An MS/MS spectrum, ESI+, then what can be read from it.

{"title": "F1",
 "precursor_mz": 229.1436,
 "peaks": [[101.0596, 0.810, "C5H9O2+ (loss of C7H12O2)"], [111.0438, 1.000, "C6H7O2+ (loss of C6H14O2)"], [114.9478, 0.227], [128.9628, 0.043], [129.0543, 0.172, "C6H9O3+ (loss of C6H12O)"], [129.9711, 0.074], [131.9513, 0.057], [146.9729, 0.056], [155.9743, 0.146], [157.9661, 0.129], [164.9833, 0.031], [175.9762, 0.035]]}
-> Ion C12H21O4+, likely [M+H]+ of C12H20O4; structure open. (p = 0.73). RT = 49 s.
Chance of each structure for C12H20O4 [M+H]+: 20% 1,8-dioxacyclotetradecane-2,7-dione, O=C1CCCCC(=O)OCCCCCCO1; 3% C=CCCCCOC(=O)CCCCC(=O)O (in silico); 77% something else

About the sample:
Acquired on: Shimadzu 9030 QTOF mass spectrometer
Run details: time: 5 days; medium: minimal medium agar with 1% glycerol, 0.5% mannitol, 25 mM TES; run type: medium control
Project: Dataset Creation from GNPS Molcular Networking
